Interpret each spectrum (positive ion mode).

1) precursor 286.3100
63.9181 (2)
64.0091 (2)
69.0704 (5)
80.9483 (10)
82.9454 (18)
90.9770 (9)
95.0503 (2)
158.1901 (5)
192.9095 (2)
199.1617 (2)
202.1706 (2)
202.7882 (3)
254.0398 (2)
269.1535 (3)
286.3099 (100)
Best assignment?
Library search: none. No formula scored well. By mass alone: 158.1901 C10H24N+, 69.0704 C5H9+. Elutes at 4.0 min.

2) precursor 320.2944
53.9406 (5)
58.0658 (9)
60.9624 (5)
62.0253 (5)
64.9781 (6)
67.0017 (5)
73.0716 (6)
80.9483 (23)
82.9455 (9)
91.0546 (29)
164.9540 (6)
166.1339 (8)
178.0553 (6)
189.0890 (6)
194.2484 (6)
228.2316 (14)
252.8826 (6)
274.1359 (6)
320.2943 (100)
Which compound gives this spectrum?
The ion is C21H38NO+. Elutes at 4.1 min.

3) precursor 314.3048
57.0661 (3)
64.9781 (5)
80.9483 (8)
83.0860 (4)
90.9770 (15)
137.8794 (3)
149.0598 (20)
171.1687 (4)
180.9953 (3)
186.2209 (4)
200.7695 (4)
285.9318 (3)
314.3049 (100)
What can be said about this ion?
The ion is C19H40NO2+. Elutes at 4.3 min.

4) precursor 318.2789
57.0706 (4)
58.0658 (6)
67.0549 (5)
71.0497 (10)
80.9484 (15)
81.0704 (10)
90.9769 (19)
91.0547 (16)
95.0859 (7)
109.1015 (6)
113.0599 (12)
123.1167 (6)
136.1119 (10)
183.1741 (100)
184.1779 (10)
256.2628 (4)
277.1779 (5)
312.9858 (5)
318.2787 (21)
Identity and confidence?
C21H36NO+; most likely C21H36NO as [M]+. No structure assigned. (p = 0.85). Elutes at 4.6 min.
Peaks:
m/z 318.2787 C21H36NO+ (precursor)
m/z 183.1741 C12H23O+
m/z 136.1119 C9H14N+
m/z 123.1167 C9H15+
m/z 109.1015 C8H13+
m/z 95.0859 C7H11+
m/z 91.0547 C7H7+
m/z 81.0704 C6H9+
m/z 71.0497 C4H7O+
m/z 67.0549 C5H7+
m/z 58.0658 C3H8N+
m/z 57.0706 C4H9+
Ranked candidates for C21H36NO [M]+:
CCCCCCCCC(=O)CCC[N+](C)(C)Cc1ccccc1 (in silico): 0.22
not listed: 0.78

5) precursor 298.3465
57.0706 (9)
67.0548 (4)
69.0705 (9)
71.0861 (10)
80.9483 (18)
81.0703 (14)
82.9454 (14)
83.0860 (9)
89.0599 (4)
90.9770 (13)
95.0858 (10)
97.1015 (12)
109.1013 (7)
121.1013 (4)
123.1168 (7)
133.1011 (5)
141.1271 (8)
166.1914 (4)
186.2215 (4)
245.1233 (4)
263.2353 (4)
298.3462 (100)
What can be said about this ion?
Tentative composition C20H44N+. Elutes at 6.0 min.

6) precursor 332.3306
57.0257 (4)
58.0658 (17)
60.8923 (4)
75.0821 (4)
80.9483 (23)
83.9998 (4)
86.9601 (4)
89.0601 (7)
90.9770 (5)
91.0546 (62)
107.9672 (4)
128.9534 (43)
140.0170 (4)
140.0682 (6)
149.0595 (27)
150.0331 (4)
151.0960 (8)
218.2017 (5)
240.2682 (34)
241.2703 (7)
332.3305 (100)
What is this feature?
[M]+ of C23H42N: Benzyl-dimethyl-tetradecylammonium, CCCCCCCCCCCCCC[N+](C)(C)Cc1ccccc1, or an isomer much like it. Elutes at 6.3 min.

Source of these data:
Organism or sample type: Homo sapiens
Instrument: Q Exactive
Sample metadata: material: blood plasma
Study: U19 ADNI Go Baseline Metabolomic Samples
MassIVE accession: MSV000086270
